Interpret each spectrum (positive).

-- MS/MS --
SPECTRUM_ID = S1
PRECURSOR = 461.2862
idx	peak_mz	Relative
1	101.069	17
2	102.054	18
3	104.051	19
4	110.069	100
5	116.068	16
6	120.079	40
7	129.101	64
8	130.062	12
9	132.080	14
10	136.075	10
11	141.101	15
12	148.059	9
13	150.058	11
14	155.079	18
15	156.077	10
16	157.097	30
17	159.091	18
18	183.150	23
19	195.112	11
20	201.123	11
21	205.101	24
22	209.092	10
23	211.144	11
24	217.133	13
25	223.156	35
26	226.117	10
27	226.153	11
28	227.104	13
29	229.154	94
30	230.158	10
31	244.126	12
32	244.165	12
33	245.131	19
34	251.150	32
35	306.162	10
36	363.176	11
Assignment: Low-mass fragments fit 116.068 C5H10NO2+, 102.054 C4H8NO2+, 101.069 C4H9N2O+. It comes off at 272 s.

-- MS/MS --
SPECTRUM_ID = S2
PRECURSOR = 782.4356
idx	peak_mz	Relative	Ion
1	200.139	9
2	211.143	6	C11H19N2O2+
3	228.133	7	C10H18N3O3+
4	248.123	8
5	308.198	10
6	314.170	6
7	325.187	5
8	372.186	9
9	409.246	7
10	458.261	10
11	555.313	100
12	556.314	30
13	782.439	19	precursor
Assignment: [M+H]+ of C35H59N9O11; a weak lead is CCC(C)C(NC(=O)C(N)CC(N)=O)C(=O)N1CCCC1C(=O)N1CCCC1C(=O)NC(CC(C)C)C(=O)NC(C(=O)NC(CCC(N)=O)C(=O)O)C(C)O or something close to it. Class: Polypeptides. It comes off at 273 s.
Candidates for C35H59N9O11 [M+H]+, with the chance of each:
- CCC(C)C(NC(=O)C(N)CC(N)=O)C(=O)N1CCCC1C(=O)N1CCCC1C(=O)NC(CC(C)C)C(=O)NC(C(=O)NC(CCC(N)=O)C(=O)O)C(C)O (26%)
- something else (74%)

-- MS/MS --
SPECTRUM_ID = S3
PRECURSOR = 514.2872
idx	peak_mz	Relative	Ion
1	98.058	5	C5H8NO+
2	110.070	20	C5H8N3+
3	116.069	9	C5H10NO2+
4	120.079	13	C8H10N+
5	129.101	25	C6H13N2O+
6	130.048	6	C5H8NO3+
7	130.065	7	C9H8N+
8	130.084	5	C6H12NO2+
9	136.075	11	C8H10NO+
10	141.102	6	C7H13N2O+
11	143.117	8	C7H15N2O+
12	144.078	8
13	147.076	10	C5H11N2O3+
14	155.081	5	C7H11N2O2+
15	169.098	7	C13H13+
16	169.133	15	C9H17N2O+
17	173.130	6	C13H17+
18	183.148	12	C10H19N2O+
19	197.127	7	C10H17N2O2+
20	201.122	7	C9H17N2O3+
21	211.144	14
22	213.125	7	C15H17O+
23	217.130	9
24	223.156	5
25	226.117	5	C10H16N3O3+
26	229.156	27	C16H21O+
27	230.158	5
28	233.130	5	C18H17+
29	235.118	5
30	244.129	21
31	244.166	6
32	245.130	14	C19H17+
33	267.110	100	C16H15N2O2+
34	268.114	29
35	323.170	5
36	363.177	5	C20H27O6+ (C3H13N5O2 lost)
Assignment: Tentative composition C23H40N5O8+. This ion alone may not settle the call. It comes off at 273 s.

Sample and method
Organism or sample type: Xenorhabdus
Acquired on: impact
Preparation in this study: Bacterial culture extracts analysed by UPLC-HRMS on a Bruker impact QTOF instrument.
Dataset: Xenorhabdus Photorhabdus GoetheUni
